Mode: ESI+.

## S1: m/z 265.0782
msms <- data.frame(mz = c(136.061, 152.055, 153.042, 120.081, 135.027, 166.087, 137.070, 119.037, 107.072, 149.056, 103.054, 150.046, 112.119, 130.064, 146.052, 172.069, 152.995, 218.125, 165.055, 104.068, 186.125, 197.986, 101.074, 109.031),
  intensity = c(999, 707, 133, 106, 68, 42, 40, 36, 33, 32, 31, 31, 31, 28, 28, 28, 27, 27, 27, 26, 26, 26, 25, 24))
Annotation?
Best ion formula, uncertain: C10H14N2NaO5+. This ion alone may not settle the call. Confidence 0.70. Observed at 0.5 min.
Fragment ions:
  120.081 C8H10N+
  135.027 C4H7O5+
  136.061 C4H10NO4+
  152.055 C4H10NO5+
  166.087 C9H12NO2+ (loss of CH2NNaO3)

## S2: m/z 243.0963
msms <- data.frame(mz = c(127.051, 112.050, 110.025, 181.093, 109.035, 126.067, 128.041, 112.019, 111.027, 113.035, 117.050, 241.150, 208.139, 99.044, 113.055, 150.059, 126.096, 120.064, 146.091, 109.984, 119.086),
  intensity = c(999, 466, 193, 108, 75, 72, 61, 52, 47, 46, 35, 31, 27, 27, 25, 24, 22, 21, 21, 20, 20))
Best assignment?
[M+H]+ of C10H14N2O5; a weak lead is 5-Methyl-3-deoxyuridine, Cc1cn(C2OC(CO)CC2O)c(=O)[nH]c1=O or something close to it. A better scan would help confirm this. Confidence 0.67. Observed at 0.6 min.
Ranked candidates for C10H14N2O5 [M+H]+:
  Thymidine, Cc1cn(C2CC(O)C(CO)O2)c(=O)[nH]c1=O, p=0.30
  Cc1cn(C2CCOC(CO)O2)c(=O)[nH]c1=O, p=0.09
  5-Methyl-3-deoxyuridine, Cc1cn(C2OC(CO)CC2O)c(=O)[nH]c1=O, p=0.04
  Cc1cn(C2OCC(O)C2CO)c(=O)nc1O, p=0.04
  COC1CC(O)C(n2cc(C)c(=O)[nH]c2=O)O1, p=0.03
  none of these, p=0.50
Fragment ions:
  110.025 C5H4NO2+
  113.035 C4H5N2O2+
  127.051 C5H7N2O2+

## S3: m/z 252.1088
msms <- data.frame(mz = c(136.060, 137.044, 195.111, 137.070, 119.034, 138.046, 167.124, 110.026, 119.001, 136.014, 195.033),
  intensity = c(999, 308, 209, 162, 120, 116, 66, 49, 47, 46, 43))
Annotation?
Tentatively Deoxyadenosine, Nc1ncnc2c1ncn2C1CC(O)C(CO)O1 (C10H13N5O3, [M+H]+). Confidence 0.52. Observed at 0.7 min.
Ranked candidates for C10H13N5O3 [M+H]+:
  Deoxyadenosine, Nc1ncnc2c1ncn2C1CC(O)C(CO)O1, p=0.52
  cordycepin, Nc1ncnc2c1ncn2C1OC(CO)CC1O, p=0.10
  5'-deoxyadenosine, CC1OC(n2cnc3c(N)ncnc32)C(O)C1O, p=0.07
  none of these, p=0.31
Fragment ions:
  119.034 C5H3N4+
  136.060 C5H6N5+
  137.044 C5H5N4O+
  137.070 C7H9N2O+

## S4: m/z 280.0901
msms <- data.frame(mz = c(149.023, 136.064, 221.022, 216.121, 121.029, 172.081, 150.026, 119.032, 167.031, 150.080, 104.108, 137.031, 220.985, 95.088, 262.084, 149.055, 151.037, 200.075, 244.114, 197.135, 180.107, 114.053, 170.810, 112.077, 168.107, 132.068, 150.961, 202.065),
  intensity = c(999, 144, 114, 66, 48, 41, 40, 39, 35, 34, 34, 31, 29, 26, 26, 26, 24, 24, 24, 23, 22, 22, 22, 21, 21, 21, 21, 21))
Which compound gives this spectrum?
Best ion formula, uncertain: C8H20NNaO6P+. A better scan would help confirm this. Observed at 0.8 min.

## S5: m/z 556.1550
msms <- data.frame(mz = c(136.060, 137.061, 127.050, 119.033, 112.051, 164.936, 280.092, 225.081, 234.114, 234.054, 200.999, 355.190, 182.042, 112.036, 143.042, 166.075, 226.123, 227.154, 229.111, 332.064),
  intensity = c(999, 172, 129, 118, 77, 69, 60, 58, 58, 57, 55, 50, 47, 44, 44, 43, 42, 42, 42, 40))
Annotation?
Tentatively Cc1cn(C2CC(OP(=O)(O)OCC3OC(n4cnc5c(N)ncnc54)CC3O)C(CO)O2)c(=O)[nH]c1=O (C20H26N7O10P, [M+H]+). Confidence 0.57. Observed at 0.8 min.
Ranked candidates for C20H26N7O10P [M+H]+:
  Cc1cn(C2CC(OP(=O)(O)OCC3OC(n4cnc5c(N)ncnc54)CC3O)C(CO)O2)c(=O)[nH]c1=O, p=0.57
  none of these, p=0.43
Fragment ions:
  119.033 C4H7O4+

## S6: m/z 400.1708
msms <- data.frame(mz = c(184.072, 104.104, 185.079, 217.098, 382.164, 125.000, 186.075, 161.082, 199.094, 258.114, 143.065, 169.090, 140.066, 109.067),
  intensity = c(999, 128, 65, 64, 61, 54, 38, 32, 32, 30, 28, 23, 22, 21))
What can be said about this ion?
Best ion formula, uncertain: C15H31NO9P+. Likely class: Glycerophospholipids. Confidence 0.58. Observed at 1.2 min.
Fragment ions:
  125.000 C2H6O4P+
  184.072 C5H15NO4P+
  185.079 C9H13O4+
  217.098 C10H18O3P+
  382.164 C15H29NO8P+ (loss of H2O)

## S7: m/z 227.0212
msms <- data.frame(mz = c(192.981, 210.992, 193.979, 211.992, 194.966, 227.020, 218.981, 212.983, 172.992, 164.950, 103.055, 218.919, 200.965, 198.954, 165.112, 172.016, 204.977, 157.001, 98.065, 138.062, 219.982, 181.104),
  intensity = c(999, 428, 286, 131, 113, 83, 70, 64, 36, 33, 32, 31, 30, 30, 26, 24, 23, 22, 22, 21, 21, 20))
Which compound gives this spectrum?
Likely inorganic or metal-containing ion. Confidence 0.80. Observed at 2.5 min.

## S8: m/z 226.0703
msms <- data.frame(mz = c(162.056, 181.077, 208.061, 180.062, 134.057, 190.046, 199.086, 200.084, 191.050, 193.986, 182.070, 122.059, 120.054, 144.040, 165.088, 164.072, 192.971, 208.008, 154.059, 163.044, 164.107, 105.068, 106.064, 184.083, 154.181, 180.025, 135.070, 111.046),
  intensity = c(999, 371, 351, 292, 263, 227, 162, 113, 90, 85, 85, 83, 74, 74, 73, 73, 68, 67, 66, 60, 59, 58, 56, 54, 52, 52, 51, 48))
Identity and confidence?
Composition C10H12NO5+; not identified further. A better scan would help confirm this. Observed at 2.7 min.

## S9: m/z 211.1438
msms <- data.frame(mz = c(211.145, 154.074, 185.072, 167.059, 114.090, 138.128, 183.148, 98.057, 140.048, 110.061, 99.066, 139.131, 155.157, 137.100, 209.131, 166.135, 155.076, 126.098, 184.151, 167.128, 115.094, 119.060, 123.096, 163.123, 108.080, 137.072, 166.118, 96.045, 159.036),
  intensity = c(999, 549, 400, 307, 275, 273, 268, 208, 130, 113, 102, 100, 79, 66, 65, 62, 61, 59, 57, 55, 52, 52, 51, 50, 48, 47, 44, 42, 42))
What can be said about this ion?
C11H19N2O2+; most likely C11H18N2O2 as [M+H]+. No structure assigned. Observed at 2.9 min.

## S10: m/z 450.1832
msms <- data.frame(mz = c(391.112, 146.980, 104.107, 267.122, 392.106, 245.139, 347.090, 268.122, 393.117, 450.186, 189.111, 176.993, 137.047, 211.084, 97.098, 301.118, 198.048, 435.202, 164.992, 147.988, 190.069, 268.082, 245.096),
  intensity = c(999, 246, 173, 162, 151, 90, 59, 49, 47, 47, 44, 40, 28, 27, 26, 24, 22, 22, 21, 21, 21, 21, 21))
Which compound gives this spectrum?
Probably LPC 9:1;O2, C17H34NO9P, as [M+Na]+. Confidence 0.87. Observed at 2.9 min.
Fragment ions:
  104.107 C5H14NO+
  146.980 C2H5NaO4P+
  189.111 C9H17O4+
  245.139 C12H21O5+
  391.112 C14H25NaO9P+ (loss of C3H9N)
  392.106 C13H24NNaO9P+ (loss of C4H10)
  450.186 C17H34NNaO9P+ precursor

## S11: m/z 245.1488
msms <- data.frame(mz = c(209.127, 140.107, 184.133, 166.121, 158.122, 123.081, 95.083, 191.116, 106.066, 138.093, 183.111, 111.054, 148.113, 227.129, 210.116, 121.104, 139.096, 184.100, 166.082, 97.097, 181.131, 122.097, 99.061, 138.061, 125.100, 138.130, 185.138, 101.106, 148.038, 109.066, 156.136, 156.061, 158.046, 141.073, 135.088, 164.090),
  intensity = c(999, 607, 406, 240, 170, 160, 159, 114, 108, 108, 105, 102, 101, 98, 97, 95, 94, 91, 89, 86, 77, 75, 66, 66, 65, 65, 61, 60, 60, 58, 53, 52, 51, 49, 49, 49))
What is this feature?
Best ion formula, uncertain: C11H21N2O4+. Confidence 0.79. Observed at 2.9 min.
Fragment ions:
  101.106 C5H13N2+
  106.066 C7H8N+
  111.054 C5H7N2O+
  122.097 C8H12N+
  123.081 C8H11O+
  140.107 C8H14NO+
  148.113 C10H14N+ (loss of CH7NO4)
  164.090 C6H14NO4+ (loss of C5H7N)
  166.121 C10H16NO+ (loss of CH5NO3)
  181.131 C10H17N2O+ (loss of CH2O2 + H2O)
  183.111 C9H15N2O2+ (loss of C2H6O2)
  184.133 C10H18NO2+ (loss of CH3NO2)
  191.116 C11H15N2O+ (loss of 3 H2O)
  209.127 C11H17N2O2+ (loss of 2 H2O)

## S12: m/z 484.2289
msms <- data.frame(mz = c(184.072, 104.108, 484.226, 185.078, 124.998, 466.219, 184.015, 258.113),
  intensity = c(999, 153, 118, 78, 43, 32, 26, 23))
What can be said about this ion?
C20H39NO10P+; most likely C20H38NO10P as [M+H]+. No structure assigned. Likely class: Glycerophospholipids. Confidence 0.93. Observed at 3.0 min.
Ranked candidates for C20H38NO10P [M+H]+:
  CCCCCC(=O)OCC(COP(=O)([O-])OCC[N+](C)(C)C)OC(=O)CCCCC(=O)O (in silico), p=0.04
  CCCCCCC(=O)OCC(COP(=O)([O-])OCC[N+](C)(C)C)OC(=O)CCCC(=O)O (in silico), p=0.04
  CCCCCC(=O)OC(COC(=O)CCCCC(=O)O)COP(=O)([O-])OCC[N+](C)(C)C (in silico), p=0.03
  none of these, p=0.89
Fragment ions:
  104.108 C5H14NO+
  124.998 C2H6O4P+
  184.072 C5H15NO4P+
  484.226 C20H39NO10P+ precursor

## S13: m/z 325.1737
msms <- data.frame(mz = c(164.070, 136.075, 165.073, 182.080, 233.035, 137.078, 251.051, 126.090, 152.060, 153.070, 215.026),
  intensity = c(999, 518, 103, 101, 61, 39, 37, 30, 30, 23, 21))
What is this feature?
Best ion formula, uncertain: C16H25N2O5+. This spectrum alone may not be enough to confirm it. Confidence 0.64. Observed at 3.1 min.
Fragment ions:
  136.075 C8H10NO+
  164.070 C9H10NO2+
  182.080 C9H12NO3+

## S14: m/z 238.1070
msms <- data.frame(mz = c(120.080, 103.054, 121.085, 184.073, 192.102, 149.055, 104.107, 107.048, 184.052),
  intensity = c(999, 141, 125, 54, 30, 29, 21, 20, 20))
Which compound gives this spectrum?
[M+H]+ of C12H15NO4, probably N-lactoyl-phenylalanine, CC(O)C(=O)NC(Cc1ccccc1)C(=O)O. Likely class: Carboxylic acids and derivatives. Confidence 0.89. Observed at 3.1 min.
Ranked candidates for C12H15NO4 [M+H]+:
  N-lactoyl-phenylalanine, CC(O)C(=O)NC(Cc1ccccc1)C(=O)O, p=0.89
  none of these, p=0.11
Fragment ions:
  103.054 C8H7+
  120.080 C8H10N+ phenylalanine immonium

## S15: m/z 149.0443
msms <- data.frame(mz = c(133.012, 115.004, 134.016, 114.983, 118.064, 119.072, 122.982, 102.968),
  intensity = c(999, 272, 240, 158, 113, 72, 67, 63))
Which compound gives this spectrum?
Best ion formula, uncertain: C4H6N4NaO+. A better scan would help confirm this. Confidence 0.67. Observed at 3.1 min.

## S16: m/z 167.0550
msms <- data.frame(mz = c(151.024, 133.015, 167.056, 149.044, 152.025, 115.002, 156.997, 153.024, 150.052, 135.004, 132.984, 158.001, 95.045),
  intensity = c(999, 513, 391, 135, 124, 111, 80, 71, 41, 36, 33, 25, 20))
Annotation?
Best ion formula, uncertain: C5H11O6+. A better scan would help confirm this. Confidence 0.84. Observed at 3.2 min.
Ranked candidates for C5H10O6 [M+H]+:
  Xylonic acid, O=C(O)C(O)C(O)C(O)CO, p=0.25
  Xylan,Birch, OC1OC(O)C(O)C(O)C1O, p=0.03
  none of these, p=0.72
Fragment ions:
  115.002 C4H3O4+ (loss of CH8O2)
  149.044 C5H9O5+ (loss of H2O)
  151.024 C4H7O6+ (loss of CH4)
  167.056 C5H11O6+ precursor

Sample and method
Source given for the study: animalia
Instrument: maXis
Preparation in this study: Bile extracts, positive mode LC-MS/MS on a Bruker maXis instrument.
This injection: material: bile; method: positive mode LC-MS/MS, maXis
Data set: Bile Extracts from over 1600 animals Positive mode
Tags: Bile Acids, Animals, Bile Salts
